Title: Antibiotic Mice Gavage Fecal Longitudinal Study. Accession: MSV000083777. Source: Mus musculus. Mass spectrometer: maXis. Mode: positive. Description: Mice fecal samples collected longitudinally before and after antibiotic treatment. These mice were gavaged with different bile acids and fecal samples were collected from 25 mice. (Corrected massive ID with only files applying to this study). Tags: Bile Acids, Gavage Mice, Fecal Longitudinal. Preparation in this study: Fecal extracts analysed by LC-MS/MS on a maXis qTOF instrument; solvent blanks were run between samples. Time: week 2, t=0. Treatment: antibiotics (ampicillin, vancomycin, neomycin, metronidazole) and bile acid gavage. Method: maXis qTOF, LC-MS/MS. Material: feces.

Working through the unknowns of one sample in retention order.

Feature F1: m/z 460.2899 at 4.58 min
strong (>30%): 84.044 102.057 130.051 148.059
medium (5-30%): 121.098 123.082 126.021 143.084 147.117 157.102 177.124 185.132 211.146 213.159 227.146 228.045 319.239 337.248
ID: Tentative composition C23H42NO8+.

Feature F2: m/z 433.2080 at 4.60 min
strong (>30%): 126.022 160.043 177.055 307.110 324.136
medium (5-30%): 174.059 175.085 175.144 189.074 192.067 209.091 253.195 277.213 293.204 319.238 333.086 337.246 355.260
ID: No annotation.

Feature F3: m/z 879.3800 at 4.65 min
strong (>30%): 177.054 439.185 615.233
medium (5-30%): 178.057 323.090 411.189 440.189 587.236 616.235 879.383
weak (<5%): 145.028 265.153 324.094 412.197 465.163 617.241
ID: C48H55N4O12+; most likely C48H54N4O12 as [M+H]+. No structure assigned. Confidence 0.74.
Fragment ions: 879.383 C48H55N4O12+ precursor; 615.233 C34H35N2O9+; 439.185 C24H27N2O6+; 412.197 C20H30NO8+; 411.189 C23H27N2O5+; 323.090 C17H13N3O4+•; 265.153 C14H21N2O3+; 177.054 C10H9O3+; 145.028 C9H5O2+

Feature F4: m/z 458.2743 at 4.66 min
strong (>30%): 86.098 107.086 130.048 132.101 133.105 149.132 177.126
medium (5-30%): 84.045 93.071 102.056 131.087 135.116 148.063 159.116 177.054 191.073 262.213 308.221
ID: Composition C23H40NO8+; not identified further. Likely class: Carboxylic acids and derivatives. This scan alone may not settle the call. Confidence 0.96.
Fragment ions: 308.221 C18H30NO3+; 191.073 C14H9N+•; 177.126 C12H17O+; 177.054 C10H9O3+; 159.116 C12H15+; 149.132 C11H17+; 135.116 C10H15+; 132.101 C6H14NO2+; 107.086 C8H11+; 102.056 C4H8NO2+; 93.071 C7H9+; 84.045 C4H6NO+

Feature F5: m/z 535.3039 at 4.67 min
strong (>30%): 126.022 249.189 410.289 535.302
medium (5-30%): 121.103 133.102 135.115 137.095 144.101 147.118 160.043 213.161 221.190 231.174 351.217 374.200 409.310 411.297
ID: Tentative composition C25H47N2O8S+. Confidence 0.64.
Fragment ions: 535.302 C25H47N2O8S+ precursor; 411.297 C23H41NO5+•; 410.289 C23H40NO5+; 374.200 C18H32NO5S+; 351.217 C20H31O5+; 249.189 C13H29O2S+; 231.174 C16H23O+; 221.190 C15H25O+; 160.043 C6H10NO2S+; 144.101 C7H14NO2+; 133.102 C10H13+; 126.022 C2H8NO3S+
Chance of each structure for C25H46N2O8S [M+H]+: C[N+](C)(C)CC(CC(=O)[O-])OC(=O)CCCCCCCC=CCCCCCC(=O)NCCS(=O)(=O)O (in silico): 0.22; other: 0.78

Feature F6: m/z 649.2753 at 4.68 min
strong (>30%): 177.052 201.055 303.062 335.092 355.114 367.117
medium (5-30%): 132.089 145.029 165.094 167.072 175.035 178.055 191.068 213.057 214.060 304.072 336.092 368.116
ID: C35H41N2O10+; most likely C35H40N2O10 as [M+H]+. No structure assigned. Confidence 0.82.
Fragment ions: 368.116 C23H16N2O3+•; 367.117 C21H19O6+; 355.114 C15H19N2O8+; 335.092 C20H15O5+; 304.072 C19H12O4+•; 201.055 C12H9O3+; 175.035 C5H7N2O5+; 167.072 C12H9N+•
Chance of each structure for C35H40N2O10 [M+H]+: COc1cc(C=CC(=O)NCCCCNC(=O)C=Cc2cc(OC)c3c(c2)C(CO)C(c2cc(OC)c(O)c(OC)c2)O3)ccc1O (in silico): 0.10; other: 0.90

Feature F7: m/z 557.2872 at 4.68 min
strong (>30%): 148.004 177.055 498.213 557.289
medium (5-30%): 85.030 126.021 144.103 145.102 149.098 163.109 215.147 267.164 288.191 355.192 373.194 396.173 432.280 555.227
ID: Tentative composition C25H46N2NaO8S+. This ion alone may not settle the call. Confidence 0.66.
Fragment ions: 557.289 C25H46N2NaO8S+ precursor; 498.213 C22H37NNaO8S+; 373.194 C15H30N2NaO7+; 288.191 C19H28S+•; 215.147 C12H23OS+; 177.055 C10H9O3+; 163.109 C9H16NaO+; 148.004 C2H7NNaO3S+; 145.102 C11H13+; 144.103 C7H14NO2+; 126.021 C2H8NO3S+

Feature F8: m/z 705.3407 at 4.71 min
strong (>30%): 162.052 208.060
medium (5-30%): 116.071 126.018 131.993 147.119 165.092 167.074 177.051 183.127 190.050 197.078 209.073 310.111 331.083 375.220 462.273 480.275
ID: Small ions: 126.018 C5H4NO3+, 116.071 C5H10NO2+.

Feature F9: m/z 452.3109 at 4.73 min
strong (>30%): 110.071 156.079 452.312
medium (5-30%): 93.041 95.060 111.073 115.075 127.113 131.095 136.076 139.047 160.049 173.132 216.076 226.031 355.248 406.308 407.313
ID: C24H42N3O5+; most likely C24H41N3O5 as [M+H]+. No structure assigned. Confidence 0.80.
Fragment ions: 452.312 C24H42N3O5+ precursor; 407.313 C23H41N3O3+•; 355.248 C20H35O5+; 216.076 C11H10N3O2+; 173.132 C13H17+; 136.076 C8H10NO+; 115.075 C6H11O2+; 110.071 C5H8N3+; 95.060 C5H7N2+
Chance of each structure for C24H41N3O5 [M+H]+: O=C(O)CCCCCCCCCCCCCCCCC(=O)NC(Cc1cnc[nH]1)C(=O)O (in silico): 0.12; other: 0.88

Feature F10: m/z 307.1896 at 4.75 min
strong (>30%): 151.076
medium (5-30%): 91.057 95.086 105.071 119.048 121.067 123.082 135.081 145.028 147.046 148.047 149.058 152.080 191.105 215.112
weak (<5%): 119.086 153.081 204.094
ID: C18H27O4+; most likely C18H26O4 as [M+H]+. No structure assigned. This scan alone may not settle the call. Confidence 0.74.
Fragment ions: 151.076 C9H11O2+; 145.028 C9H5O2+; 135.081 C9H11O+; 119.086 C9H11+; 119.048 C8H7O+; 95.086 C7H11+
Chance of each structure for C18H26O4 [M+H]+: 5'-Carboxy-gamma-chromanol, Cc1c(O)cc2c(c1C)OC(C)(CCCC(C)C(=O)O)CC2: 0.29; other: 0.71

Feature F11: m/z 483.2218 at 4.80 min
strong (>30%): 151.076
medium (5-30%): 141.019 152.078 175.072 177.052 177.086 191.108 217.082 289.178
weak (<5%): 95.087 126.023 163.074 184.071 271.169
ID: Tentative composition C24H35O10+. This ion alone may not settle the call. Confidence 0.89.
Fragment ions: 289.178 C18H25O3+; 271.169 C18H23O2+; 151.076 C9H11O2+; 141.019 C6H5O4+

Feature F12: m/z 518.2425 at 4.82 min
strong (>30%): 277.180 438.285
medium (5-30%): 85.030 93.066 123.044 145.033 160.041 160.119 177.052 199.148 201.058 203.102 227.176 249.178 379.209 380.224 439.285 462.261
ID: C24H40NO9S+; most likely C24H39NO9S as [M+H]+. No structure assigned. This scan alone may not settle the call. Confidence 0.72.
Fragment ions: 438.285 C24H40NO6+; 380.224 C21H34NO3S+; 277.180 C17H25O3+; 201.058 C9H13O3S+; 199.148 C15H19+; 123.044 C7H7O2+
Chance of each structure for C24H39NO9S [M+H]+: C[N+](C)(C)CC(CC(=O)[O-])OC(=O)CCCCCCCCCCc1cc(O)cc(OS(=O)(=O)O)c1 (in silico): 0.16; other: 0.84

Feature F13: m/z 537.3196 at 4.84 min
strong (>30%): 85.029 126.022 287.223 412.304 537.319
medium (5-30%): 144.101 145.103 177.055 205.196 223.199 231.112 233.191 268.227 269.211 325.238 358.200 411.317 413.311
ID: C25H49N2O8S+; most likely C25H48N2O8S as [M+H]+. No structure assigned. Likely class: Fatty Acyls. Confidence 0.90.
Fragment ions: 537.319 C25H49N2O8S+ precursor; 412.304 C23H42NO5+; 325.238 C22H31NO+•; 269.211 C16H29O3+; 268.227 C16H30NO2+; 231.112 C13H15N2O2+; 205.196 C15H25+; 177.055 C10H9O3+; 144.101 C7H14NO2+; 126.022 C2H8NO3S+
Chance of each structure for C25H48N2O8S [M+H]+: C[N+](C)(C)CC(CC(=O)[O-])OC(=O)CCCCCCCCCCCCCCC(=O)NCCS(=O)(=O)O (in silico): 0.22; other: 0.78

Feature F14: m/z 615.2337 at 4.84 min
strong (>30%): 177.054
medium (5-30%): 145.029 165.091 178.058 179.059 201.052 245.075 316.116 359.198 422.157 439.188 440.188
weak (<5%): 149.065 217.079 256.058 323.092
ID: Tentative composition C34H35N2O9+. Confidence 0.66.
Fragment ions: 439.188 C29H27O4+; 323.092 C19H15O5+; 316.116 C17H18NO5+; 177.054 C10H9O3+; 165.091 C10H13O2+; 145.029 C9H5O2+

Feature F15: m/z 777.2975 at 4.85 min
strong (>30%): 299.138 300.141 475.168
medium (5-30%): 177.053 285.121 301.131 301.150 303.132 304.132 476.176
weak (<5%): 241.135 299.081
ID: C39H45N4O13+; most likely C39H44N4O13 as [M+H]+. No structure assigned. Confidence 0.71.
Fragment ions: 476.176 C20H30NO12+; 304.132 C20H18NO2+; 303.132 C13H21NO7+•; 301.150 C12H21N4O5+; 299.138 C17H19N2O3+; 299.081 C19H11N2O2+; 285.121 C13H19NO6+•; 177.053 C8H7N3O2+•

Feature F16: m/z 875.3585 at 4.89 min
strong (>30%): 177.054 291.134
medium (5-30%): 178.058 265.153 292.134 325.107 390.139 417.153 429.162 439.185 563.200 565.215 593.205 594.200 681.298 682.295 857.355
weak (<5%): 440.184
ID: Tentative composition C46H55N2O15+. Confidence 0.53.
Fragment ions: 593.205 C35H31NO8+•; 563.200 C30H31N2O9+; 440.184 C28H26NO4+; 439.185 C24H27N2O6+; 429.162 C34H21+; 417.153 C22H25O8+; 390.139 C16H24NO10+; 325.107 C19H17O5+; 292.134 C19H18NO2+; 291.134 C15H19N2O4+; 265.153 C14H21N2O3+; 177.054 C10H9O3+

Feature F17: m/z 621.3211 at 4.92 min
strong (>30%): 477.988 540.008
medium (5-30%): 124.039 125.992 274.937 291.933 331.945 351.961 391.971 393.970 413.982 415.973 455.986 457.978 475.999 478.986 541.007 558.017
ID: Tentative composition C29H45N6O9+. This scan alone may not settle the call. Some main peaks are unassigned, so the spectrum may be mixed.

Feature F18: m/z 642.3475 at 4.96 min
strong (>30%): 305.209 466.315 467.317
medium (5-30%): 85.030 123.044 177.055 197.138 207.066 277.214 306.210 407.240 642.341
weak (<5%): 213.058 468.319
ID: C32H52NO12+; most likely C32H51NO12 as [M+H]+. No structure assigned. Confidence 0.77.
Fragment ions: 642.341 C32H52NO12+ precursor; 466.315 C26H44NO6+; 207.066 C11H11O4+; 177.055 C10H9O3+; 123.044 C7H7O2+
Chance of each structure for C32H51NO12 [M+H]+: C[N+](C)(C)CC(CC(=O)[O-])OC(=O)CCCCCCCCCCCCc1cc(O)cc(OC2OC(C(=O)O)C(O)C(O)C2O)c1 (in silico): 0.16; other: 0.84

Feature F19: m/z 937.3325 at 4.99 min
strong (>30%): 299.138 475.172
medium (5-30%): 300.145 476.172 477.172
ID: Tentatively Bilirubin diglucuronide, C=CC1=C(C)C(=Cc2[nH]c(Cc3[nH]c(C=C4NC(=O)C(C)=C4C=C)c(C)c3CCC(=O)OC3OC(C(=O)O)C(O)C(O)C3O)c(CCC(=O)OC3OC(C(=O)O)C(O)C(O)C3O)c2C)NC1=O or a related isomer (C45H52N4O18, [M+H]+). Likely class: Tetrapyrroles and derivatives. Confidence 0.52.
Fragment ions: 476.172 C15H30N3O14+; 475.172 C23H27N2O9+; 300.145 C14H22NO6+; 299.138 C17H19N2O3+
Chance of each structure for C45H52N4O18 [M+H]+: Bilirubin diglucuronide, C=CC1=C(C)C(=Cc2[nH]c(Cc3[nH]c(C=C4NC(=O)C(C)=C4C=C)c(C)c3CCC(=O)OC3OC(C(=O)O)C(O)C(O)C3O)c(CCC(=O)OC3OC(C(=O)O)C(O)C(O)C3O)c2C)NC1=O: 0.30; C=CC1=C(C)C(OC(=O)C2OC(O)C(O)C(O)C2O)=NC1=Cc1[nH]c(Cc2[nH]c(C=C3N=C(OC(=O)C4OC(O)C(O)C(O)C4O)C(C=C)=C3C)c(C)c2CCC(=O)O)c(CCC(=O)O)c1C: 0.04; other: 0.66

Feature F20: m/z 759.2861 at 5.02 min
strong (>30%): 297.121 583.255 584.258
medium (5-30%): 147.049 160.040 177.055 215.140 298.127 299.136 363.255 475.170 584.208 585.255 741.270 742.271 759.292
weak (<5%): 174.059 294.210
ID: C39H43N4O12+; most likely C39H42N4O12 as [M+H]+. No structure assigned. Likely class: Tetrapyrroles and derivatives. Confidence 0.89.
Fragment ions: 759.292 C39H43N4O12+ precursor; 585.255 C29H37N4O9+; 584.208 C37H30NO6+; 583.255 C33H35N4O6+; 475.170 C23H27N2O9+; 297.121 C14H19NO6+•; 177.055 C10H9O3+; 160.040 C9H6NO2+

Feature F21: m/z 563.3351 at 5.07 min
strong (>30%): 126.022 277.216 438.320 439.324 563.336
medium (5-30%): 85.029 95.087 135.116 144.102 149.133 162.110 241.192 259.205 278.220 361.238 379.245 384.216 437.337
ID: Tentative composition C27H51N2O8S+. Confidence 0.72.
Fragment ions: 563.336 C27H51N2O8S+ precursor; 438.320 C25H44NO5+; 437.337 C25H45N2O4+; 379.245 C17H35N2O7+; 277.216 C18H29O2+; 259.205 C18H27O+; 241.192 C13H25N2O2+; 149.133 C11H17+; 144.102 C7H14NO2+; 126.022 C2H8NO3S+; 85.029 C4H5O2+
Chance of each structure for C27H50N2O8S [M+H]+: C[N+](C)(C)CC(CC(=O)[O-])OC(=O)CCCCCCCC=CCCCCCCCC(=O)NCCS(=O)(=O)O (in silico): 0.18; other: 0.82

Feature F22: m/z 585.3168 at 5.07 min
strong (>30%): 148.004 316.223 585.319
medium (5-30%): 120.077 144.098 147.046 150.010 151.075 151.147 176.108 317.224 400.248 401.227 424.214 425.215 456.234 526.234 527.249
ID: Tentative composition C27H50N2NaO8S+. This ion alone may not settle the call. Confidence 0.70.
Fragment ions: 424.214 C20H35NNaO5S+; 151.147 C11H19+; 151.075 C9H11O2+; 148.004 C2H7NNaO3S+; 120.077 C6H11NNa+

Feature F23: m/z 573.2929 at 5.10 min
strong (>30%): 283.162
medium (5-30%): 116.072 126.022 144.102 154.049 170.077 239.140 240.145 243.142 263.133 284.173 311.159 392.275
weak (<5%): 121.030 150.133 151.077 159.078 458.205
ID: Tentative composition C29H41N4O8+. This scan alone may not settle the call. Confidence 0.74.
Fragment ions: 311.159 C15H23N2O5+; 284.173 C14H24N2O4+•; 240.145 C9H22NO6+; 170.077 C3H12N3O5+; 154.049 C7H8NO3+; 144.102 C7H14NO2+

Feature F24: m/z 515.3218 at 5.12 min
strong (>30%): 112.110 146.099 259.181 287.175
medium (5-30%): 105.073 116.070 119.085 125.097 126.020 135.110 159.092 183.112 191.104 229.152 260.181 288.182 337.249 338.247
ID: Tentative composition C28H43N4O5+. Confidence 0.81.
Fragment ions: 338.247 C23H32NO+; 337.249 C19H33N2O3+; 287.175 C17H23N2O2+; 259.181 C16H23N2O+; 183.112 C9H15N2O2+; 159.092 C10H11N2+; 125.097 C8H13O+; 119.085 C9H11+; 116.070 C5H10NO2+
Chance of each structure for C28H42N4O5 [M+H]+: CC(C)CC1NCCN(C(Cc2ccccc2)C(=O)N2CCC(CC(N)=O)C2C(=O)OC(C)(C)C)C1=O: 0.15; other: 0.85

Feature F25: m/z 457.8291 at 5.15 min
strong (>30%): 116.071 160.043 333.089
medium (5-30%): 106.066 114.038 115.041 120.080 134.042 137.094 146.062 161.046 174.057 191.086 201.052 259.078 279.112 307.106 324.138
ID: Small ions: 116.071 C5H10NO2+.
